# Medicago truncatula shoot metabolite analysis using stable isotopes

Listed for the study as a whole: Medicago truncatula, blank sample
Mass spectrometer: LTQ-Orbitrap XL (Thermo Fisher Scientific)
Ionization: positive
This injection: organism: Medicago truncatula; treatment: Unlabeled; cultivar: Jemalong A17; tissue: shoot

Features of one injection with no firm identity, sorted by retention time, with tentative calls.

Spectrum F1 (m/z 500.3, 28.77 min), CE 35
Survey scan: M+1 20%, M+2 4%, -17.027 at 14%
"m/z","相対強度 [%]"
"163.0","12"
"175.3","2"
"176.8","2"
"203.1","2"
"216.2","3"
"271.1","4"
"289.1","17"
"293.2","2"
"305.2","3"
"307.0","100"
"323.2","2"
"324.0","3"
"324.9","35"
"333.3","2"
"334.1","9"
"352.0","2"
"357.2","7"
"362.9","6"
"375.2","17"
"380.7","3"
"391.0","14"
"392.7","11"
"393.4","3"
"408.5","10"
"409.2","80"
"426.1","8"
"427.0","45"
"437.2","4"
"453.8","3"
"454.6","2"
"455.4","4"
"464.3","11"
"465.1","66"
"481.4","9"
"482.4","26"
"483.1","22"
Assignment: Ion formula probably C22H38N5O8+. The call may need more than this one scan.

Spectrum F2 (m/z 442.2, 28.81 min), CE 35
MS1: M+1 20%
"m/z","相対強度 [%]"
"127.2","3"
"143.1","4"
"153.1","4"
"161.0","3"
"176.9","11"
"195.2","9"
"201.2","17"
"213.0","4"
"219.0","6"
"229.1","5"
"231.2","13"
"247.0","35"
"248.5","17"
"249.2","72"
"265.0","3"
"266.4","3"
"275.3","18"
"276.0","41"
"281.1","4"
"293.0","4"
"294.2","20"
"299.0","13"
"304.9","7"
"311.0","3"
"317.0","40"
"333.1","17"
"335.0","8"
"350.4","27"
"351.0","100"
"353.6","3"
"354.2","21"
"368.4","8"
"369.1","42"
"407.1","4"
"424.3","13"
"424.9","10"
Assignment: Ion formula probably C19H32N5O7+. The call may need more than this one scan.

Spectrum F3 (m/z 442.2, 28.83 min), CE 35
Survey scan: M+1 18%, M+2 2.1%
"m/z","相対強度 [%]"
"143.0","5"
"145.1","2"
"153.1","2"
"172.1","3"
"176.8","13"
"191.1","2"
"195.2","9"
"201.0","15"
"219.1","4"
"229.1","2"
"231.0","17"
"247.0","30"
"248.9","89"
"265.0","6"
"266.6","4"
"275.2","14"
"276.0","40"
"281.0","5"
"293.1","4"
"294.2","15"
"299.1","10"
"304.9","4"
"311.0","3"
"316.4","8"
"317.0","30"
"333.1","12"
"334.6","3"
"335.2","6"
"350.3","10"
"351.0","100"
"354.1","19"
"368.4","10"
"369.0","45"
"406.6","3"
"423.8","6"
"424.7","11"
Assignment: Ion formula probably C19H32N5O7+. The call may need more than this one scan.

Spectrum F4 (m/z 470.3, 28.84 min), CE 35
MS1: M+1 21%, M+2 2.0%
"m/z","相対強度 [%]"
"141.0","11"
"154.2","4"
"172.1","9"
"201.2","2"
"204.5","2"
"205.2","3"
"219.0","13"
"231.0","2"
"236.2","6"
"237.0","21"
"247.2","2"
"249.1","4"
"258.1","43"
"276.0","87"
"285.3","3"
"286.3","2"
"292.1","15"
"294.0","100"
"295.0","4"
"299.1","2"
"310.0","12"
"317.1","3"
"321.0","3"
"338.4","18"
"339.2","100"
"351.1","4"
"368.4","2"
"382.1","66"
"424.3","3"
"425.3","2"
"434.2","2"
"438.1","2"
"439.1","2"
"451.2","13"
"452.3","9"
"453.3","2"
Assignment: Ion formula probably C21H36N5O7+. The call may need more than this one scan.

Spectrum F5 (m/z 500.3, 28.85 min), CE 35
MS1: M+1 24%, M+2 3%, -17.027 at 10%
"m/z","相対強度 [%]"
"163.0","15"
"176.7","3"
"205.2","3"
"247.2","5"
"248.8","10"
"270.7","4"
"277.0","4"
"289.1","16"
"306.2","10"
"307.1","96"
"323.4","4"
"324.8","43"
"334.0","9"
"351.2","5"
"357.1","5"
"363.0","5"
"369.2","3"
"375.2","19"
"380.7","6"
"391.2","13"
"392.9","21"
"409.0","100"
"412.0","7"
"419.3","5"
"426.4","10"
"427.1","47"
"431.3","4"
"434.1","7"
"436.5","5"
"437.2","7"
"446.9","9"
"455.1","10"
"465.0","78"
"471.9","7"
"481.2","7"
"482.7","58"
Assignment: Ion formula probably C22H38N5O8+. The call may need more than this one scan.

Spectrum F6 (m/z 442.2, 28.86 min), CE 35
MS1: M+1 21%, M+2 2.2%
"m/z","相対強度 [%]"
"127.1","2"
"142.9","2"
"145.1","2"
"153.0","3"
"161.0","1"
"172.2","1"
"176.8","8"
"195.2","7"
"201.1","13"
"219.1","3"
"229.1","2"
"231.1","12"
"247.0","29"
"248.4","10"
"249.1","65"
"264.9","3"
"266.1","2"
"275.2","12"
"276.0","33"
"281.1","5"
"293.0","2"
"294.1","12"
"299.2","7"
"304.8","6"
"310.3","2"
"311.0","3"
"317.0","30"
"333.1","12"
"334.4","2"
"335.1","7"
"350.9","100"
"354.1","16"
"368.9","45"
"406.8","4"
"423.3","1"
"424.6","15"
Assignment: Ion formula probably C19H32N5O7+. The call may need more than this one scan.

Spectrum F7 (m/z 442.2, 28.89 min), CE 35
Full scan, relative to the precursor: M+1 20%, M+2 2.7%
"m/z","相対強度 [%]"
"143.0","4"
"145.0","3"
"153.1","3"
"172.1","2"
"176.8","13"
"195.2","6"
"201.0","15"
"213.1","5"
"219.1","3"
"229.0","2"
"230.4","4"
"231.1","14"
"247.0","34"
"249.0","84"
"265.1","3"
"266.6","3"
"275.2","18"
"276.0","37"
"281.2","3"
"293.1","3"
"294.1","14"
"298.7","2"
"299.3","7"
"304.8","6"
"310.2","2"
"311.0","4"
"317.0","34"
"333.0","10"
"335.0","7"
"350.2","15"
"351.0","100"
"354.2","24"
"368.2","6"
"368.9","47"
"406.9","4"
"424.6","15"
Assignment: Ion formula probably C19H32N5O7+. The call may need more than this one scan.

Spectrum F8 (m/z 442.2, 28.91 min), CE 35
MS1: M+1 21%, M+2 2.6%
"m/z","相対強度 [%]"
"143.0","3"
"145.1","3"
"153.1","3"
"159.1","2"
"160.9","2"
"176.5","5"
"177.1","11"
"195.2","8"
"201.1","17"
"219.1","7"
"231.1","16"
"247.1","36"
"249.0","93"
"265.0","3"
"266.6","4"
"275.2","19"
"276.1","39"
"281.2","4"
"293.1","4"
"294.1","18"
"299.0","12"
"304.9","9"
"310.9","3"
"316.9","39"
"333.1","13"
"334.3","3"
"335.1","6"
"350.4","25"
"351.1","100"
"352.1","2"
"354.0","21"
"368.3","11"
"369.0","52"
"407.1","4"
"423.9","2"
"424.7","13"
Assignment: Ion formula probably C19H32N5O7+. The call may need more than this one scan.
